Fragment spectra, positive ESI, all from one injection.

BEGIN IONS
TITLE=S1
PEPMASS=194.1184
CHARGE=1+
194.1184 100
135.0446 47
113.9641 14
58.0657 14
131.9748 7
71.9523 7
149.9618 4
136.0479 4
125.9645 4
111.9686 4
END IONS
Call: Tentatively (4-carboxyphenyl)methyl-trimethylazanium, C[N+](C)(C)Cc1ccc(C(=O)O)cc1 (C11H16NO2, [M]+). (p = 0.58). Eluted at 4.6 min.
Peaks: 194.1184 C11H16NO2+ (precursor); 135.0446 C8H7O2+ loss of C3H9N; 58.0657 C3H8N+
Chance of each structure for C11H16NO2 [M]+: (4-carboxyphenyl)methyl-trimethylazanium, C[N+](C)(C)Cc1ccc(C(=O)O)cc1: 0.58; something else: 0.42

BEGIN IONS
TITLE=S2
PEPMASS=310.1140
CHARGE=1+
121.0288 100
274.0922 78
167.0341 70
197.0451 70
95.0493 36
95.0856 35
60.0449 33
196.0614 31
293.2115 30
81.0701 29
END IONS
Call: Tentatively N-acetylneuraminate, CC(=O)NC1C(O)CC(O)(C(=O)O)OC1C(O)C(O)CO or a related isomer (C11H19NO9, [M+H]+). Class: Organooxygen compounds. (p = 0.64). Eluted at 4.7 min.
Peaks: 274.0922 C11H16NO7+ loss of 2 H2O; 197.0451 C9H9O5+; 196.0614 C9H10NO4+; 167.0341 C8H7O4+; 121.0288 C7H5O2+; 95.0856 C7H11+; 95.0493 C6H7O+; 81.0701 C6H9+; 60.0449 C2H6NO+
Chance of each structure for C11H19NO9 [M+H]+: N-acetylneuraminate, CC(=O)NC1C(O)CC(O)(C(=O)O)OC1C(O)C(O)CO: 0.38; Aceneuramic acid, CC(=O)NC(C(O)CC(=O)C(=O)O)C(O)C(O)C(O)CO: 0.21; CC(=O)NC1C(O)CC(O)(C(=O)O)OC(CO)C(O)C1O: 0.06; CC(=O)NC(C(O)C(O)CO)C1OC(O)(C(=O)O)CC1O: 0.05; CC(=O)NC1C(O)CC(O)(C(=O)O)OC(C(O)CO)C1O: 0.05; something else: 0.25

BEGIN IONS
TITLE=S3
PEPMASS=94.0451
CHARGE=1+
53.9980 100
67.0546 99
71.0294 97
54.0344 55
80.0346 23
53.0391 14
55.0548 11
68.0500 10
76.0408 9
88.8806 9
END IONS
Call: No confident match or formula. Eluted at 4.7 min.

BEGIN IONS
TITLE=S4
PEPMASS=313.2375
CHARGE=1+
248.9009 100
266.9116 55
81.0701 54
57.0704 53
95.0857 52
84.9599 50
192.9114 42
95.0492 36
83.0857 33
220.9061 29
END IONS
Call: Composition C18H33O4+; not identified further. (p = 0.96). Eluted at 4.7 min.
Peaks: 95.0857 C7H11+; 95.0492 C6H7O+; 83.0857 C6H11+; 81.0701 C6H9+; 57.0704 C4H9+

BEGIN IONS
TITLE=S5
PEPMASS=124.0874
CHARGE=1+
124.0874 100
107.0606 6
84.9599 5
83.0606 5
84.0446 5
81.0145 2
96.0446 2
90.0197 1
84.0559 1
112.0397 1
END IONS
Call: Composition C6H10N3+; not identified further. Eluted at 4.7 min.

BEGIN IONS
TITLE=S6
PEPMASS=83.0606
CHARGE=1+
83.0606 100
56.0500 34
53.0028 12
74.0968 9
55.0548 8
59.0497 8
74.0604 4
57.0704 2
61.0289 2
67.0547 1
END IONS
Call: Likely formula C4H6N2 ([M+H]+, ion C4H7N2+). Eluted at 4.7 min.

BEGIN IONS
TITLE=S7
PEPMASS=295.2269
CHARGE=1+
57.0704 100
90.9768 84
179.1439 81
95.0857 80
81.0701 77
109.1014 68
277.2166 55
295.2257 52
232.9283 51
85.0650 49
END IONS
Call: Likely formula C18H30O3 ([M+H]+, ion C18H31O3+). (p = 0.72). Eluted at 4.7 min.
Peaks: 295.2257 C18H31O3+ (precursor); 277.2166 C18H29O2+ loss of H2O; 179.1439 C12H19O+; 109.1014 C8H13+; 95.0857 C7H11+; 85.0650 C5H9O+; 81.0701 C6H9+; 57.0704 C4H9+

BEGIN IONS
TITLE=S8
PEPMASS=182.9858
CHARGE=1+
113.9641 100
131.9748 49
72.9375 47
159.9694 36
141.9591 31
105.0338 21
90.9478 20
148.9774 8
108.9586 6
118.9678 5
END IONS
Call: Reads as inorganic or metal-containing ion. (p = 0.80). Eluted at 4.7 min.

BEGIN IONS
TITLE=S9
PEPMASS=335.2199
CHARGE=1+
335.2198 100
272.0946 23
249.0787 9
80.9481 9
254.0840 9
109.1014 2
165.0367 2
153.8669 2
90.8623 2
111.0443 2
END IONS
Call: Tentative composition C18H32NaO4+. This scan alone may not settle the call. Eluted at 4.7 min.

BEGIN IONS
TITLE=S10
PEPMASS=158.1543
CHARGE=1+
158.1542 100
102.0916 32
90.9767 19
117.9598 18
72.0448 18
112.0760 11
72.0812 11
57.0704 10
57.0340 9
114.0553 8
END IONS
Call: Tentative composition C9H20NO+. Eluted at 4.7 min.

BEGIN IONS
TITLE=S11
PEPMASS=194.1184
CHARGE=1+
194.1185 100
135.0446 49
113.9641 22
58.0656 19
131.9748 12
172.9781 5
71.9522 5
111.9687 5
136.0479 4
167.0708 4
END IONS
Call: Tentatively (4-carboxyphenyl)methyl-trimethylazanium, C[N+](C)(C)Cc1ccc(C(=O)O)cc1 (C11H16NO2, [M]+). (p = 0.58). Eluted at 4.8 min.
Peaks: 194.1185 C11H16NO2+ (precursor); 135.0446 C8H7O2+ loss of C3H9N; 58.0656 C3H8N+
Chance of each structure for C11H16NO2 [M]+: (4-carboxyphenyl)methyl-trimethylazanium, C[N+](C)(C)Cc1ccc(C(=O)O)cc1: 0.58; something else: 0.42

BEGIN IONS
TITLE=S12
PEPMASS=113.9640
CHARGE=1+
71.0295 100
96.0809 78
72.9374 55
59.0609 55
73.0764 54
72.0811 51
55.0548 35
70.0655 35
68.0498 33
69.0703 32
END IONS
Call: No annotation. Eluted at 4.8 min.

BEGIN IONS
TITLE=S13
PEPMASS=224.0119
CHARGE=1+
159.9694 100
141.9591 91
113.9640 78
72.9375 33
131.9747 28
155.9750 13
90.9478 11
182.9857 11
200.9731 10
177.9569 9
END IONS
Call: Reads as inorganic or metal-containing ion. (p = 0.80). Eluted at 4.8 min.

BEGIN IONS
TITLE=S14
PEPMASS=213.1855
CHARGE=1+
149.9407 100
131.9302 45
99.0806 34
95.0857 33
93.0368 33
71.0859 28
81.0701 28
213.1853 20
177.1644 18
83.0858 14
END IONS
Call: Likely formula C13H24O2 ([M+H]+, ion C13H25O2+). (p = 0.84). Eluted at 4.8 min.
Peaks: 213.1853 C13H25O2+ (precursor); 177.1644 C13H21+ loss of 2 H2O; 99.0806 C6H11O+; 95.0857 C7H11+; 83.0858 C6H11+; 81.0701 C6H9+; 71.0859 C5H11+

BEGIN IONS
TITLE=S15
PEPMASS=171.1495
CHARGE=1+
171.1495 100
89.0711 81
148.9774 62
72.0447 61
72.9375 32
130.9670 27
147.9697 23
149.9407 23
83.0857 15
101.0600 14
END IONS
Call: Tentative composition C9H19N2O+. This scan alone may not settle the call. Eluted at 4.9 min.

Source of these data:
Sample origin: Mus musculus
Acquired on: Q Exactive
Time: 10 weeks
Material: blood plasma
Data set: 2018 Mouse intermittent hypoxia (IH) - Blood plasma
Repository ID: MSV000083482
